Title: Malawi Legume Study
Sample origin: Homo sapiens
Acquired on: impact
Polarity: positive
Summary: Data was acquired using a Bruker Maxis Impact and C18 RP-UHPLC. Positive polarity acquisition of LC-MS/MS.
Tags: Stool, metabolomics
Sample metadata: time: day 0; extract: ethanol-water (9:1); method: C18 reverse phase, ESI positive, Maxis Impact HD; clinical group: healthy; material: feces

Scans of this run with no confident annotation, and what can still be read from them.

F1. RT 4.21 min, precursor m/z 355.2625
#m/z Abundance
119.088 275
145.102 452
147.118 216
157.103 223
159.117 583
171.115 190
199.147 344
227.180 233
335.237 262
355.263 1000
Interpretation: Ion formula C24H35O2+; adduct and structure open. Class: Steroids and steroid derivatives. This scan alone may not settle the call.
Assigned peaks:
  m/z 119.088 C9H11+
  m/z 145.102 C11H13+
  m/z 147.118 C11H15+
  m/z 157.103 C12H13+ (loss of C12H22O2)
  m/z 159.117 C12H15+ (loss of C12H20O2)
  m/z 199.147 C15H19+ (loss of C9H16O2)
  m/z 227.180 C17H23+ (loss of C7H12O2)
  m/z 355.263 C24H35O2+ precursor

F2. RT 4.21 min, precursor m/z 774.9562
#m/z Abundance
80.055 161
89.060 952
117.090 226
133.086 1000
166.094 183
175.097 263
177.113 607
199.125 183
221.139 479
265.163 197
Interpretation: Fragments with one fitting formula: 89.060 C4H9O2+. Commonly read as 89.060 (polyethylene glycol unit), though other structures fit.

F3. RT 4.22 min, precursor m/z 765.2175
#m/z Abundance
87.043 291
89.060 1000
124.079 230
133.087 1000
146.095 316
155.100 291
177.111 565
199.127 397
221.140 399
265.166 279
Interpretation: Fragments with one fitting formula: 89.060 C4H9O2+, 87.043 C4H7O2+. Commonly read as 89.060 (polyethylene glycol unit), though other structures fit.

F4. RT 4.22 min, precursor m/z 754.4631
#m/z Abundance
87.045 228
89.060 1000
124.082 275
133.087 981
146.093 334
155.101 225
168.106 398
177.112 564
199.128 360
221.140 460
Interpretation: Fragments with one fitting formula: 89.060 C4H9O2+, 87.045 C4H7O2+. Commonly read as 89.060 (polyethylene glycol unit), though other structures fit.

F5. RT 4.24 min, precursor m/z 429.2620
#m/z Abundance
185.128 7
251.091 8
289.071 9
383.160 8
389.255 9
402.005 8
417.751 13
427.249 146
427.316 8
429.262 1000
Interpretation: Best ion formula, uncertain: C24H38NaO5+. This scan alone may not settle the call.

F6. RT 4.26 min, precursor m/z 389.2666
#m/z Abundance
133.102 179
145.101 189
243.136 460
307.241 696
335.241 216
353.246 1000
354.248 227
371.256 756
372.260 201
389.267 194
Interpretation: Best ion formula, uncertain: C24H37O4+.
Assigned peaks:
  m/z 133.102 C10H13+
  m/z 145.101 C11H13+
  m/z 243.136 C16H19O2+ (loss of C8H18O2)
  m/z 307.241 C23H31+ (loss of CH6O4)
  m/z 335.241 C24H31O+ (loss of 3 H2O)
  m/z 353.246 C24H33O2+ (loss of 2 H2O)
  m/z 371.256 C24H35O3+ (loss of H2O)
  m/z 389.267 C24H37O4+ precursor
Ranked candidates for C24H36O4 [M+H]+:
  25% 3,12-Diketocholanic acid, CC(CCC(=O)O)C1CCC2C3CCC4CC(=O)CCC4(C)C3CC(=O)C12C
  75% something else

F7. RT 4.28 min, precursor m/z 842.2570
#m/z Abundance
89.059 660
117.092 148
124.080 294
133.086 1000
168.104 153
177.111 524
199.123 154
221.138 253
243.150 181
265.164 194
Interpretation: Fragments with one fitting formula: 89.059 C4H9O2+. Commonly read as 89.059 (polyethylene glycol unit), though other structures fit.

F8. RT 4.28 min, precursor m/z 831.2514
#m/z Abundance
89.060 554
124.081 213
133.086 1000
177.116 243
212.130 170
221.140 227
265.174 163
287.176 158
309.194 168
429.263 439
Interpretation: Fragments with one fitting formula: 89.060 C4H9O2+. Commonly read as 89.060 (polyethylene glycol unit), though other structures fit.

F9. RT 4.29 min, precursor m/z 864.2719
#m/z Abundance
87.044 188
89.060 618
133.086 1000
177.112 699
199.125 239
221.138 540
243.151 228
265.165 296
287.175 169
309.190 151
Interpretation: Fragments with one fitting formula: 89.060 C4H9O2+, 87.044 C4H7O2+. Commonly read as 89.060 (polyethylene glycol unit), though other structures fit.

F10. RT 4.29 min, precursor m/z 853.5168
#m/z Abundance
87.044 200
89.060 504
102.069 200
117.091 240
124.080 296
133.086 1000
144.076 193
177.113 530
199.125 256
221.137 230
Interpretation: Fragments with one fitting formula: 144.076 C5H10N3O2+, 89.060 C4H9O2+, 87.044 C4H7O2+. Commonly read as 89.060 (polyethylene glycol unit), though other structures fit.

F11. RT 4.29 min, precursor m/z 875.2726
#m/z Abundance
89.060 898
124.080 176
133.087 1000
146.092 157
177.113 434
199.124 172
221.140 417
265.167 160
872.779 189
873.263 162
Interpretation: Fragments with one fitting formula: 89.060 C4H9O2+. Commonly read as 89.060 (polyethylene glycol unit), though other structures fit.

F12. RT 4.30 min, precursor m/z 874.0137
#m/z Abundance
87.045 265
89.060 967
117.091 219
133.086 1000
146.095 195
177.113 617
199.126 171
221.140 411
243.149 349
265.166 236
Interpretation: Fragments with one fitting formula: 89.060 C4H9O2+, 87.045 C4H7O2+. Commonly read as 89.060 (polyethylene glycol unit), though other structures fit.

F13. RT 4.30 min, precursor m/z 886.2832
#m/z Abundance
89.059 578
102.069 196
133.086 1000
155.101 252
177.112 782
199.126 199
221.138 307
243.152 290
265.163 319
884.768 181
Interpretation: Fragments with one fitting formula: 89.059 C4H9O2+. Commonly read as 89.059 (polyethylene glycol unit), though other structures fit.

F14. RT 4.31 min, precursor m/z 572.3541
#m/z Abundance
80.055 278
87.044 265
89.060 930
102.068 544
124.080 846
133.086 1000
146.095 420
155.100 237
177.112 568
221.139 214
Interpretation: Fragments with one fitting formula: 89.060 C4H9O2+, 87.044 C4H7O2+. Commonly read as 89.060 (polyethylene glycol unit), though other structures fit.

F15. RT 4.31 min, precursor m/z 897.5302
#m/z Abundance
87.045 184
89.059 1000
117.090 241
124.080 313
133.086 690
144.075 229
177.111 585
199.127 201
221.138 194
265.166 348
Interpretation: Fragments with one fitting formula: 144.075 C5H10N3O2+, 89.059 C4H9O2+, 87.045 C4H7O2+. Commonly read as 89.059 (polyethylene glycol unit), though other structures fit.

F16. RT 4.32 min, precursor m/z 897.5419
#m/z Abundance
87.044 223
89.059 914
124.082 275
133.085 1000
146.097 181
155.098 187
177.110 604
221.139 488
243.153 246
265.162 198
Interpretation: Fragments with one fitting formula: 89.059 C4H9O2+, 87.044 C4H7O2+. Commonly read as 89.059 (polyethylene glycol unit), though other structures fit.

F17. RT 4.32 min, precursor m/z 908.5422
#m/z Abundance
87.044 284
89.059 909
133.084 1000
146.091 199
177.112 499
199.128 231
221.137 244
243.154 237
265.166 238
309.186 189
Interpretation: Best ion formula, uncertain: C48H78NO15+. This scan alone may not settle the call.
Assigned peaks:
  m/z 87.044 C4H7O2+
  m/z 89.059 C4H9O2+
  m/z 177.112 C8H17O4+
  m/z 221.137 C10H21O5+
  m/z 265.166 C12H25O6+
  m/z 309.186 C21H25O2+

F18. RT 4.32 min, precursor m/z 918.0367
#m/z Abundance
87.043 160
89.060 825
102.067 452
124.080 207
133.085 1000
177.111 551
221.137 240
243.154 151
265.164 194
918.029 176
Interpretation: Fragments with one fitting formula: 89.060 C4H9O2+, 87.043 C4H7O2+. Commonly read as 89.060 (polyethylene glycol unit), though other structures fit.

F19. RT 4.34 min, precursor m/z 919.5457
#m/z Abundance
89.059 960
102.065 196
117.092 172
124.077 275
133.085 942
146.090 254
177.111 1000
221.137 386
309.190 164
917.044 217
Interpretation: Fragments with one fitting formula: 89.059 C4H9O2+. Commonly read as 89.059 (polyethylene glycol unit), though other structures fit.

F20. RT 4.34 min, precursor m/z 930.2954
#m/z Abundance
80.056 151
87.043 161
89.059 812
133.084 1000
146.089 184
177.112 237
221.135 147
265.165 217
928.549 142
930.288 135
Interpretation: Fragments with one fitting formula: 89.059 C4H9O2+, 87.043 C4H7O2+. Commonly read as 89.059 (polyethylene glycol unit), though other structures fit.

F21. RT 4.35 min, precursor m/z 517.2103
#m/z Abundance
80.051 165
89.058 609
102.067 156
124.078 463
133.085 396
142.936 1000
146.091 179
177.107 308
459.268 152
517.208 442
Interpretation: Fragments with one fitting formula: 146.091 C5H12N3O2+, 80.051 C5H6N+.

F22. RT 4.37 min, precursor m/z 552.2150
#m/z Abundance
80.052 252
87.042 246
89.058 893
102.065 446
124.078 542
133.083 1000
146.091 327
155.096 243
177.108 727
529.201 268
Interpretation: Fragments with one fitting formula: 124.078 C7H10NO+, 102.065 C3H8N3O+.

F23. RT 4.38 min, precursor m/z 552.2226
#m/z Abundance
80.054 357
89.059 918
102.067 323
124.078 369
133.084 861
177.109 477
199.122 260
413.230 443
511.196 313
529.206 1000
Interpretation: Fragments with one fitting formula: 89.059 C4H9O2+. Commonly read as 89.059 (polyethylene glycol unit), though other structures fit.

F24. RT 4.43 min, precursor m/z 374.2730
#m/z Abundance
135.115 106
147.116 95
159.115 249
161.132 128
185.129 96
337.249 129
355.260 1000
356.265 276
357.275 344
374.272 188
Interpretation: Ion formula C23H36NO3+; adduct and structure open. This scan alone may not settle the call. Some main peaks are unassigned, so the spectrum may be mixed.

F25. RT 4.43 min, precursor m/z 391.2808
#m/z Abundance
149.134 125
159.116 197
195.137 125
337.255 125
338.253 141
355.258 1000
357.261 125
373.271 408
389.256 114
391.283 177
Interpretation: Precursor loses H2O to 373.271, 2 H2O to 355.258. Fragments with one fitting formula: 149.134 C11H17+.

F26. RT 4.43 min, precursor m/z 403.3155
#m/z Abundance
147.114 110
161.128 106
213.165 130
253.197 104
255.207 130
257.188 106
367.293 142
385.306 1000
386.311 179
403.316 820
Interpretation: Best ion formula, uncertain: C21H43N2O5+. This scan alone may not settle the call.
Assigned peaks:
  m/z 147.114 C6H15N2O2+
  m/z 161.128 C7H17N2O2+
  m/z 213.165 C16H21+ (loss of C5H22N2O5)
  m/z 255.207 C14H27N2O2+ (loss of C7H16O3)
  m/z 257.188 C13H25N2O3+ (loss of C8H18O2)
  m/z 367.293 C21H39N2O3+ (loss of 2 H2O)
  m/z 385.306 C21H41N2O4+ (loss of H2O)
  m/z 403.316 C21H43N2O5+ precursor

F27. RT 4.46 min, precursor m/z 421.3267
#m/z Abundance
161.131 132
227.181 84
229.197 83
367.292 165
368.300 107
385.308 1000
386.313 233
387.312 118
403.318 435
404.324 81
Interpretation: Candidate ion formulas, none certain: C21H45N2O6+ (score 0.17, explains 63%). Precursor loses H2O to 403.318, 2 H2O to 385.308, 3 H2O to 367.292.

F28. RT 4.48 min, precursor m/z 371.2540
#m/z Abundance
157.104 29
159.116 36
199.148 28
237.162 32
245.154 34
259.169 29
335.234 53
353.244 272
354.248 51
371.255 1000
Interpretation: Best ion formula, uncertain: C22H36NaO3+. This scan alone may not settle the call.
Assigned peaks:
  m/z 353.244 C22H34NaO2+ (loss of H2O)
  m/z 371.255 C22H36NaO3+ precursor

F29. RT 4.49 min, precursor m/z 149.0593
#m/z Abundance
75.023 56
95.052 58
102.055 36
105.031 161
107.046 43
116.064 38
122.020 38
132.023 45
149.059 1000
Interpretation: Ion formula C9H9O2+; adduct and structure open. This scan alone may not settle the call.

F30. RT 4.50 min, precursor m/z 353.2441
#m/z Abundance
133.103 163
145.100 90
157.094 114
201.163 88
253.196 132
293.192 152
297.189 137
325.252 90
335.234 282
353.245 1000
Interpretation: Best ion formula, uncertain: C19H33N2O4+. This scan alone may not settle the call.
Assigned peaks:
  m/z 133.103 C10H13+
  m/z 145.100 C11H13+
  m/z 325.252 C18H33N2O3+ (loss of CO)
  m/z 335.234 C19H31N2O3+ (loss of H2O)
  m/z 353.245 C19H33N2O4+ precursor

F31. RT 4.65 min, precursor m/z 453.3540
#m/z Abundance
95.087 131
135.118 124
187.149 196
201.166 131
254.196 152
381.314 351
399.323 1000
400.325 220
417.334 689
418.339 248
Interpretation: Ion formula C27H49O5+; adduct and structure open. Class: Steroids and steroid derivatives. This scan alone may not settle the call.
Assigned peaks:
  m/z 95.087 C7H11+
  m/z 135.118 C10H15+
  m/z 187.149 C14H19+
  m/z 201.166 C15H21+
  m/z 381.314 C27H41O+ (loss of H8O4)
  m/z 399.323 C27H43O2+ (loss of 3 H2O)
  m/z 417.334 C27H45O3+ (loss of 2 H2O)
Ranked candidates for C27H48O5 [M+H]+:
  9% 5b-Cholestane-3a,7a,12a,23R,25-pentol, CC(CC(O)CC(C)(C)O)C1CCC2C3C(O)CC4CC(O)CCC4(C)C3CC(O)C12C
  3% CC(CCCC(CO)CO)C1CCC2C3C(O)CC4CC(O)CCC4(C)C3C(O)CC12C
  3% 5beta-Bufol, CC(CCCC(C)(O)CO)C1CCC2C3C(O)CC4CC(O)CCC4(C)C3CC(O)C12C
  85% something else

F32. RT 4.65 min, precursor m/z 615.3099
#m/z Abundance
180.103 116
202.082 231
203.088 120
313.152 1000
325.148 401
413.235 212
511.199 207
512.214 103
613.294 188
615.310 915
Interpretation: Best ion formula, uncertain: C33H44N4NaO6+. This scan alone may not settle the call.
Assigned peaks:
  m/z 180.103 C10H14NO2+
  m/z 512.214 C28H31N3NaO5+ (loss of C5H13NO)
Ranked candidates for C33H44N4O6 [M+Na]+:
  29% Urobilinogen, CCC1=C(C)C(Cc2[nH]c(Cc3[nH]c(CC4NC(=O)C(C)=C4CC)c(C)c3CCC(=O)O)c(CCC(=O)O)c2C)NC1=O
  71% something else

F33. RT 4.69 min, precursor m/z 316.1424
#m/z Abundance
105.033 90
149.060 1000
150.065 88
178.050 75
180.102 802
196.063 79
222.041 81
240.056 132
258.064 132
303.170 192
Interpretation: Unknown.

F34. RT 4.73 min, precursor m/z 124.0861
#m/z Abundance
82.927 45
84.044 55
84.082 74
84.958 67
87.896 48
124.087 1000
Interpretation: Ion formula C6H10N3+; adduct and structure open. This scan alone may not settle the call.
